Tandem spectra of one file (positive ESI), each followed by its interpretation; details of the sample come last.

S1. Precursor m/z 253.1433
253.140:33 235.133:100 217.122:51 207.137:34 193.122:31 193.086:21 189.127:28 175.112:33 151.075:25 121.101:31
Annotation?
Fragments: 217.122 C14H17O2+, 175.112 C12H15O+. Likely formula C14H20O4 ([M+H]+, ion C14H21O4+). Observed at 7.5 min.

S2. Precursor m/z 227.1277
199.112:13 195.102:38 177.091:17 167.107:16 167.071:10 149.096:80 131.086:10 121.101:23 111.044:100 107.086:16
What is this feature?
Main product ions: 195.102 C11H15O3+, 177.091 C11H13O2+, 149.096 C10H13O+, 121.101 C9H13+, 111.044 C6H7O2+, 107.086 C8H11+. Likely formula C12H18O4 ([M+H]+, ion C12H19O4+). Observed at 7.6 min.

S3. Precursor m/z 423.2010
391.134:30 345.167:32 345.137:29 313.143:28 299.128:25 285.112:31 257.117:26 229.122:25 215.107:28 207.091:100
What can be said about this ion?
Ion formula C22H31O8+; adduct and structure open. This ion alone may not settle the call. Observed at 7.6 min.

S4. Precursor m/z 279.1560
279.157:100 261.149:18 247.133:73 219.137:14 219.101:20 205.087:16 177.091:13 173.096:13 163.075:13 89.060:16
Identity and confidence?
Small ions: 89.060 C4H9O2+. Often a marker: 89.060 (polyethylene glycol unit); isomers are possible. Observed at 7.7 min.

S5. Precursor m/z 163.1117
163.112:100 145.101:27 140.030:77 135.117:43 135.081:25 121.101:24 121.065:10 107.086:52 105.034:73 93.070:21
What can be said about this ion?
Peaks explained: 135.117 C10H15+, 107.086 C8H11+, 105.034 C7H5O+. Ion formula C11H15O+; adduct and structure open. Observed at 7.7 min.

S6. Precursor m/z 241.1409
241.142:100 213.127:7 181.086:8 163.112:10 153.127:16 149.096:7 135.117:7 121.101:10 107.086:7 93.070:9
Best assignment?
Unknown. Observed at 7.8 min.

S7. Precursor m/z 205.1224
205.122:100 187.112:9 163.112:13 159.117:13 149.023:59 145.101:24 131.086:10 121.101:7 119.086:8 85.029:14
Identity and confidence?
Main product ions: 163.112 C11H15O+, 159.117 C12H15+, 145.101 C11H13+, 85.029 C4H5O2+. Ion formula C13H17O2+; adduct and structure open. Observed at 7.8 min.

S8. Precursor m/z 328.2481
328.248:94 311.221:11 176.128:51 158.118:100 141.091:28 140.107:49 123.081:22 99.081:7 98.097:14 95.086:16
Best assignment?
Main product ions: 176.128 C8H18NO3+, 158.118 C8H16NO2+. [M+H]+ of C18H33NO4; probably CC(C)CC1NC(=O)CCCCCCCC(C)OC(=O)CC1O or a near isomer. Observed at 7.8 min.
Ranked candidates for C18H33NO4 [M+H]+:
CC(C)CC1NC(=O)CCCCCCCC(C)OC(=O)CC1O 16%
none of these 84%

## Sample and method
Source given for the study: dissolved organic matter
MS platform: Q Exactive Plus
Preparation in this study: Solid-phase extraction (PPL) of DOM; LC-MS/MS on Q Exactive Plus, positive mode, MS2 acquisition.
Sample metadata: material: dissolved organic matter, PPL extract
Title: NIOZ data for DOM interlaboratory study
Keywords: NIOZ DOM interlaboratory study data
